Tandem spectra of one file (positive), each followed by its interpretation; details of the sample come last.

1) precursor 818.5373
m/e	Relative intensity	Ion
146.9816	11.8	C2H5NaO4P+
184.0734	100.0
185.0755	6.7
186.0811	2.8
635.4597	28.1
636.4673	10.7
637.5268	3.1
759.4524	8.3	C41H69NaO9P+ loss of C3H9N
760.4242	2.6
761.4614	2.0
761.5098	2.2
818.5366	8.5	C44H78NNaO9P+ precursor
Interpretation: Tentative composition C44H78NNaO9P+. Estimated probability 0.83. RT 7.5 min.

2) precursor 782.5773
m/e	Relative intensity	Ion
135.0046	6.7
146.9792	25.2
158.9658	5.2
184.0728	100.0
186.9915	3.7
200.9542	4.2
226.9490	23.6
270.9766	4.8
362.9122	4.3
406.9416	3.1
430.9060	3.6
577.5146	5.8
599.4962	4.5
723.4943	7.9	C41H72O8P+ loss of C3H9N
Interpretation: A weak lead: PC 36:4, C44H80NO8P, [M+H]+. A better scan would help confirm this. Estimated probability 0.64. RT 12.0 min.

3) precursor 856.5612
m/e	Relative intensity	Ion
124.9980	5.6
146.9870	7.5
184.0732	100.0
185.0790	8.2
671.4659	4.1
673.5032	16.3
674.5007	9.2
675.5067	4.8
797.3819	4.5
797.4896	12.0	C41H75NaO11P+ loss of C3H9N
798.4916	4.7
799.5101	4.8	C41H77NaO11P+ loss of C3H7N
854.5492	3.4
856.5590	14.9	C44H84NNaO11P+ precursor
Interpretation: Tentative composition C44H84NNaO11P+. Estimated probability 0.59. RT 6.8 min.

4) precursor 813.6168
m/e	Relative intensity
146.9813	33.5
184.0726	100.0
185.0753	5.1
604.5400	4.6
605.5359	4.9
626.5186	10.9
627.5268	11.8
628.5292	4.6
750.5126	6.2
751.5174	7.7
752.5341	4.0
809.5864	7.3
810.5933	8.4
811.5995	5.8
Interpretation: Tentative composition C45H86N2O8P+. Another ion of the same compound would help confirm this. Estimated probability 0.58. RT 8.6 min.

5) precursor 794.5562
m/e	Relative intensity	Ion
146.9816	12.2	C2H5NaO4P+
184.0732	100.0
185.0766	10.4
186.0735	3.9
599.5007	2.5
611.4857	3.2
782.5714	2.6
Interpretation: Tentative composition C43H82NNaO8P+. Another ion of the same compound would help confirm this. Estimated probability 0.82. RT 7.7 min.

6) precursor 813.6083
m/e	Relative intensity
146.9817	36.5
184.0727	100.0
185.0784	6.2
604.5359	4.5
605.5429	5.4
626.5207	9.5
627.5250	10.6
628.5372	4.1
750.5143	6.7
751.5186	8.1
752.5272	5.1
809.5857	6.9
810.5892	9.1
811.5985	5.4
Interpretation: Tentative composition C45H86N2O8P+. Another ion of the same compound would help confirm this. Estimated probability 0.89. RT 8.5 min.

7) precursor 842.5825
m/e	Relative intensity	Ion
146.9781	6.9
184.0734	100.0
185.0815	6.3	C9H13O4+
625.5198	6.1
693.4018	6.7
749.5123	7.6
752.4884	9.1
776.5174	5.9	C44H75NO8P+ loss of C2H10O2
782.5001	10.0
808.5822	37.4
809.5801	23.2
810.5272	6.9
810.5866	7.8
840.5745	8.3
Interpretation: A weak lead: PC 38:4;O2, C46H84NO10P, [M+H]+. A better scan would help confirm this. Estimated probability 0.67. RT 8.7 min.

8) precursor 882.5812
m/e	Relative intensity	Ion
146.9833	24.4	C4H4O4P+
184.0730	100.0
627.5331	9.0	C41H71O4+
629.4839	11.1
697.4846	11.8
699.5097	37.5
700.4939	11.9
700.5307	15.0
701.5126	9.1
753.4656	10.9	C41H70O10P+ loss of C7H15NO
810.6028	7.5
823.5063	38.5	C45H76O11P+ loss of C3H9N
824.4966	16.8	C44H75NO11P+ loss of C4H10
824.5602	8.1
Interpretation: Tentative composition C48H85NO11P+. Estimated probability 0.59. RT 7.5 min.
Ranked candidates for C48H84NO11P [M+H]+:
  CCC=CCC=CCC=CCC=CCCCCCCC(=O)OC(COC(=O)CCCCCCC1C(O)CC(O)C1C=CC(O)CCCCC)COP(=O)([O-])OCC[N+](C)(C)C 8%
  PC(PGF2alpha/20:3(5Z,8Z,11Z)), CCCCCCCCC=CCC=CCC=CCCCC(=O)OC(COC(=O)CCCC=CCC1C(O)CC(O)C1C=CC(O)CCCCC)COP(=O)([O-])OCC[N+](C)(C)C 6%
  other 86%

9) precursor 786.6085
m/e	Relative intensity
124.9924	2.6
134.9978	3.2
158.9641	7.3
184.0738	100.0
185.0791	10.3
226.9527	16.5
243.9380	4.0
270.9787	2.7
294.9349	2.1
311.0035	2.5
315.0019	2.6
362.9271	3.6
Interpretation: Tentative composition C44H85NO8P+. A better scan would help confirm this. Estimated probability 0.61. RT 11.8 min.

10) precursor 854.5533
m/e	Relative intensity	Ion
125.0019	3.6
146.9756	5.8
184.0722	100.0
185.0749	6.0
669.4815	6.2
671.4883	13.4
672.4791	10.4
673.4802	8.0
782.5307	4.3
783.5419	3.6
795.4781	8.9	C43H72O11P+ loss of C3H9N
796.4915	5.1
797.5001	4.5	C43H74O11P+ loss of C3H7N
854.5536	5.7	C46H81NO11P+ precursor
Interpretation: Tentatively PC(18:4(6Z,9Z,12Z,15Z)/PGF1alpha), CCC=CCC=CCC=CCC=CCCCCC(=O)OCC(COP(=O)([O-])OCC[N+](C)(C)C)OC(=O)CCCCCCC1C(O)CC(O)C1C=CC(O)CCCCC or a related isomer (C46H80NO11P, [M+H]+). Estimated probability 0.50. RT 7.0 min.
Ranked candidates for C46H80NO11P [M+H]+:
  PC(18:4(6Z,9Z,12Z,15Z)/PGF1alpha), CCC=CCC=CCC=CCC=CCCCCC(=O)OCC(COP(=O)([O-])OCC[N+](C)(C)C)OC(=O)CCCCCCC1C(O)CC(O)C1C=CC(O)CCCCC 15%
  CCC=CCC(O)C=CC1C2CC(OO2)C1CC=CCCCC(=O)OC(COC(=O)CCCCCCCC=CCCCCCCCC)COP(=O)([O-])OCC[N+](C)(C)C 7%
  CCCCCC=CCC=CCC=CCCCCC(=O)OCC(COP(=O)([O-])OCC[N+](C)(C)C)OC(=O)CCCCCCC1C(=O)CC(O)C1C=CC(O)CCCCC 4%
  CCCCCC=CCC=CCC=CCCCCC(=O)OC(COC(=O)CCCCCCC1C(=O)CC(O)C1C=CC(O)CCCCC)COP(=O)([O-])OCC[N+](C)(C)C 3%
  other 71%

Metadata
Source given for the study: animalia
Acquired on: maXis
Preparation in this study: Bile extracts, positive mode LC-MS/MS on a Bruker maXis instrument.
Method: positive mode LC-MS/MS, maXis
Material: bile
Data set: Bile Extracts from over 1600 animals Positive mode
